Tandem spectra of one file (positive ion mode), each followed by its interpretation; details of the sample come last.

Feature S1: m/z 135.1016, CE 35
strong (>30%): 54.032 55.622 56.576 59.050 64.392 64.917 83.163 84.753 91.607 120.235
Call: Likely formula C6H14O3 ([M+H]+, ion C6H15O3+). Some main peaks are unassigned, so the spectrum may be mixed. Retention 10.0 min.

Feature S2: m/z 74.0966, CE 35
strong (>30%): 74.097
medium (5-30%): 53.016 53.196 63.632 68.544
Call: Composition C4H12N+; not identified further. This scan alone may not settle the call. Retention 10.0 min.

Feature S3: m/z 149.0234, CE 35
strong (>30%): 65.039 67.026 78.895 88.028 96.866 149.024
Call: Composition C8H5O3+; not identified further. Some main peaks are unassigned, so the spectrum may be mixed. Retention 10.0 min.

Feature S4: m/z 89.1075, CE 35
strong (>30%): 72.081 [C4H10N+]
weak (<5%): 50.865 66.020 67.723 78.666
Call: [M+H]+ of C4H12N2, probably Putrescine, NCCCCN. This scan alone may not settle the call. Retention 10.1 min.
Structure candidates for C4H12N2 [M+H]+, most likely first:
- 0.89 Putrescine, NCCCCN
- 0.11 none of these

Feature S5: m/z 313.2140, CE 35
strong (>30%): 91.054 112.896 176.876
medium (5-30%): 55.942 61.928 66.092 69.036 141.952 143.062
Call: Composition C16H34KO3+; not identified further. Another ion of the same compound would help confirm this. Some main peaks are unassigned, so the spectrum may be mixed. Retention 10.1 min.

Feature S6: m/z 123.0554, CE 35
strong (>30%): 80.050 [C5H6N+] 123.056 [C6H7N2O+ (precursor)]
medium (5-30%): 61.062 96.045 [C5H6NO+] 96.072
Call: [M+H]+ of C6H6N2O; a weak lead is Isonicotinamide, NC(=O)c1ccncc1 or something close to it. Retention 10.1 min.
Structure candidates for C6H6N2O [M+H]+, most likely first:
- 0.30 Nicotinamide, NC(=O)c1cccnc1
- 0.30 Isonicotinamide, NC(=O)c1ccncc1
- 0.40 none of these

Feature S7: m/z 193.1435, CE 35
strong (>30%): 59.050 [C3H7O+]
medium (5-30%): 173.534 173.549
weak (<5%): 60.113 98.115 146.192 169.268 173.524
Call: Likely formula C9H20O4 ([M+H]+, ion C9H21O4+). Retention 10.1 min.

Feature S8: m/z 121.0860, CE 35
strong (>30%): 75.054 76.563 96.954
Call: Ion formula probably C5H13O3+. This scan alone may not settle the call. Some main peaks are unassigned, so the spectrum may be mixed. Retention 10.1 min.

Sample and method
Organism: Vibrio cholerae
Mass spectrometer: Thermo Fusion Orbitrap
Sample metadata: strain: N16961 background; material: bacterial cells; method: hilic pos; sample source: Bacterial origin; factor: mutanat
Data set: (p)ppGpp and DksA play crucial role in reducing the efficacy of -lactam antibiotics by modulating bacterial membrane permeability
